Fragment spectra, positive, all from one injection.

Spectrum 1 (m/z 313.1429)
65.0426 (2), 70.0657 (2), 84.0828 (2), 88.1133 (5), 91.0552 (65, C7H7+), 102.1309 (3), 121.0256 (1), 127.0892 (1), 149.0224 (100, C8H5O3+), 156.0789 (1), 164.9240 (2), 184.1090 (1), 192.9434 (1), 204.9705 (1), 205.0857 (23, C12H13O3+), 212.1400 (4), 214.1303 (2), 234.9278 (1), 239.0702 (2), 250.9618 (2), 255.1800 (2), 296.1447 (2), 313.1462 (43, C19H21O4+ (precursor))
-> Likely Benzyl butyl phthalate, CCCCOC(=O)c1ccccc1C(=O)OCc1ccccc1 or a close isomer (C19H20O4, [M+H]+). Likely class: Benzene and substituted derivatives. A better scan would help confirm this. RT 17.9 min.
Candidates for C19H20O4 [M+H]+, with the chance of each: 80% Benzyl butyl phthalate, CCCCOC(=O)c1ccccc1C(=O)OCc1ccccc1 | 20% not listed

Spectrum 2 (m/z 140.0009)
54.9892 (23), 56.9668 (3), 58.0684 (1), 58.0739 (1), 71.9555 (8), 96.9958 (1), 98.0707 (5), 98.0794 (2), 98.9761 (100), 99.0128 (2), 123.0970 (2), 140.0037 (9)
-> Likely inorganic or metal-containing ion. RT 18.3 min.

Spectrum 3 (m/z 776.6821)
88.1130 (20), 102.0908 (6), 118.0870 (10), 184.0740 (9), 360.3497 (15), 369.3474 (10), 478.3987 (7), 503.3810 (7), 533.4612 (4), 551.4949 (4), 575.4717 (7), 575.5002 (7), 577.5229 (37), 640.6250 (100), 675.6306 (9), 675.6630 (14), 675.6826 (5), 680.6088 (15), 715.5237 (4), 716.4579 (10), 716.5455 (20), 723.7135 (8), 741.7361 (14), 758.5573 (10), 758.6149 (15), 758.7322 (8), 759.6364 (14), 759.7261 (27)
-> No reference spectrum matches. No confident formula. Low-mass fragments fit 118.0870 C5H12NO2+, 88.1130 C5H14N+. RT 9.2 min.

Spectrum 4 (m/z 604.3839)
87.0445 (1), 121.0649 (1, C8H9O+), 161.0969 (1), 163.0744 (1), 177.1270 (14, C12H17O+), 207.1007 (17, C12H15O3+), 219.1365 (1), 263.1635 (28, C16H23O3+), 475.2308 (12, C26H35O8+), 531.2943 (7, C30H43O8+), 587.3463 (2), 604.3825 (100, C34H54NO8+ (precursor))
-> Tentatively Cc1cc(CCC(=O)OCCOCCOCCOC(=O)CCc2cc(C)c(O)c(C(C)(C)C)c2)cc(C(C)(C)C)c1O (C34H50O8, [M+NH4]+). RT 18.9 min.
Candidates for C34H50O8 [M+NH4]+, with the chance of each: 68% Cc1cc(CCC(=O)OCCOCCOCCOC(=O)CCc2cc(C)c(O)c(C(C)(C)C)c2)cc(C(C)(C)C)c1O | 5% Cc1cc(O)c(C(C)(C)C)cc1CCC(=O)OCCOCCOCCOC(=O)CCc1cc(C(C)(C)C)c(O)cc1C | 27% not listed

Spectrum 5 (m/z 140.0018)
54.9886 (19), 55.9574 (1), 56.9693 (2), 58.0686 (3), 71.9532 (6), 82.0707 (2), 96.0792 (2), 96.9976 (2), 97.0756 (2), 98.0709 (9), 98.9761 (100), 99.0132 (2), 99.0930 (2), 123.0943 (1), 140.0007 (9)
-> Likely inorganic or metal-containing ion. RT 18.1 min.

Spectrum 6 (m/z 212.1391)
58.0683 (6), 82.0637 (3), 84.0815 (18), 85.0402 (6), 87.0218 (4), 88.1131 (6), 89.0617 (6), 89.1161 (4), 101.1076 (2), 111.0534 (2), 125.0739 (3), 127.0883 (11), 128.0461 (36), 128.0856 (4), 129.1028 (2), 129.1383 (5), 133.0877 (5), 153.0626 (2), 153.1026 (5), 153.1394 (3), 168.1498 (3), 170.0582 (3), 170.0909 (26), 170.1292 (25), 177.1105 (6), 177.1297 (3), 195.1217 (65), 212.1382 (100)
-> Tentative composition C10H18N3O2+. The call may need more than this one scan. RT 18.2 min.

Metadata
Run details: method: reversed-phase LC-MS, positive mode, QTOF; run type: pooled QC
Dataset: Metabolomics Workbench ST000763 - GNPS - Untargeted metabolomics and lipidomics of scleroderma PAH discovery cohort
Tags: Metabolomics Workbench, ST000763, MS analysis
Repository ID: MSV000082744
